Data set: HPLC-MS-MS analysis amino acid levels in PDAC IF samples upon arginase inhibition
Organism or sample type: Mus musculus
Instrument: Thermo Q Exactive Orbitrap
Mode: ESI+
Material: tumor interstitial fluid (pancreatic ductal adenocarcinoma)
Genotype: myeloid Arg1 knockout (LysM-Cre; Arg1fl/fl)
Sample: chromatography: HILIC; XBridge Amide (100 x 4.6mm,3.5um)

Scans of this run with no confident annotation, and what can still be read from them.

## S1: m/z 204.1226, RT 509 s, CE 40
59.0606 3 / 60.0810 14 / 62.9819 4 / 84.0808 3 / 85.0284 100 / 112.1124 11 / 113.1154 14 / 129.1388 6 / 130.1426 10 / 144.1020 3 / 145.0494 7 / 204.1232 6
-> [M]+ of C9H18NO4; a weak lead is Acetylcarnitine, CC(=O)OC(CC(=O)O)C[N+](C)(C)C or something close to it. (p = 0.69).
Candidates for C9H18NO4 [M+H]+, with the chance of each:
0.30 Acetylcarnitine, CC(=O)OC(CC(=O)O)C[N+](C)(C)C
0.70 none of these

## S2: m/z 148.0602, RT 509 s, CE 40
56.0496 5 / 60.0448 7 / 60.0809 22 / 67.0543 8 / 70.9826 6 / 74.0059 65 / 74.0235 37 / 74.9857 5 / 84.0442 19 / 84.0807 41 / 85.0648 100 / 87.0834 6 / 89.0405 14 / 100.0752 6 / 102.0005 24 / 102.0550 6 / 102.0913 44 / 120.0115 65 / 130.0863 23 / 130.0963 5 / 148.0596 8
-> Mass differences fit CH2O2 + H2O to 84.0442. Likely formula C5H9NO4 ([M+H]+, ion C5H10NO4+).

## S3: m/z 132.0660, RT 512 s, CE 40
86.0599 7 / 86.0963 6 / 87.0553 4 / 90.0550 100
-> Mass differences fit C2H2O to 90.0550. Small ions: 90.0550 C3H8NO2+, 86.0599 C4H8NO+. The spectrum may be mixed.

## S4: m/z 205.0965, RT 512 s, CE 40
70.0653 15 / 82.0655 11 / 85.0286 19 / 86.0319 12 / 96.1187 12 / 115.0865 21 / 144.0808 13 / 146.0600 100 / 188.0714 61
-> [M+H]+ of C11H12N2O2; a weak lead is Tryptophan, NC(Cc1c[nH]c2ccccc12)C(=O)O or something close to it. (p = 0.57).
Candidates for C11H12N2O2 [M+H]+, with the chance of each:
0.37 Tryptophan, NC(Cc1c[nH]c2ccccc12)C(=O)O
0.04 2-(1H-indol-3-ylmethylamino)acetic acid, O=C(O)CNCc1c[nH]c2ccccc12
0.59 none of these

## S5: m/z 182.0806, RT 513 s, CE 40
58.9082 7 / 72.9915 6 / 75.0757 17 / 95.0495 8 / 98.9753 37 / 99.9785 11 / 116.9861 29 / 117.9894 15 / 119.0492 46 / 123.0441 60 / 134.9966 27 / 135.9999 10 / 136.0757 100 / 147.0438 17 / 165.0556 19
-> Mass differences fit H2O + NH3 to 147.0438, CH2O2 to 136.0757. Assigned ions: 165.0556 C9H9O3+, 147.0438 C9H7O2+, 136.0757 C8H10NO+, 123.0441 C7H7O2+, 119.0492 C8H7O+, 95.0495 C6H7O+. [M+H]+ of C9H11NO3; a weak lead is Tyrosine, NC(Cc1ccc(O)cc1)C(=O)O or something close to it. Class: Carboxylic acids and derivatives. (p = 0.65).
Candidates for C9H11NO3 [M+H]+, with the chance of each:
0.50 Tyrosine, NC(Cc1ccc(O)cc1)C(=O)O
0.50 none of these

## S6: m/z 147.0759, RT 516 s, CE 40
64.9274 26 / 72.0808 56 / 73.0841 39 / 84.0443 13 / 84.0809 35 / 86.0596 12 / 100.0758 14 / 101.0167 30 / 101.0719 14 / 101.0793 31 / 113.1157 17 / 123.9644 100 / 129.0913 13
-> The ion is C5H11N2O3+. Much of the strong signal is not assigned to this ion.

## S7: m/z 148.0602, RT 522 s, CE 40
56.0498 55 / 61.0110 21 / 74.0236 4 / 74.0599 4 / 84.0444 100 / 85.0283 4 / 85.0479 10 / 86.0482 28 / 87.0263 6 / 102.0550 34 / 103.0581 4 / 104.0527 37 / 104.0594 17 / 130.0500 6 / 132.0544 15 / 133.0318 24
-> Mass differences fit CH2O2 to 102.0550, CH2O2 + H2O to 84.0444. [M+H]+ of C5H9NO4, probably glutamic acid, NC(CCC(=O)O)C(=O)O. Class: Carboxylic acids and derivatives. (p = 0.80).
Candidates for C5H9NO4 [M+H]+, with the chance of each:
0.80 glutamic acid, NC(CCC(=O)O)C(=O)O
0.04 4-Hydroxyglutamate semialdehyde, NC(CC(O)C=O)C(=O)O
0.16 none of these

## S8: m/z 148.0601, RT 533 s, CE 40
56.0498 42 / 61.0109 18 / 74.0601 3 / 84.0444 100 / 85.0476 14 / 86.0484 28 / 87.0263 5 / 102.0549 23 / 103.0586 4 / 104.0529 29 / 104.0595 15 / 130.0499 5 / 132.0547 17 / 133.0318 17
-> Mass differences fit CH2O2 to 102.0549, CH2O2 + H2O to 84.0444. [M+H]+ of C5H9NO4, probably glutamic acid, NC(CCC(=O)O)C(=O)O. Class: Carboxylic acids and derivatives. (p = 0.80).
Candidates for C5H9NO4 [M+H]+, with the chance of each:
0.80 glutamic acid, NC(CCC(=O)O)C(=O)O
0.04 4-Hydroxyglutamate semialdehyde, NC(CC(O)C=O)C(=O)O
0.16 none of these
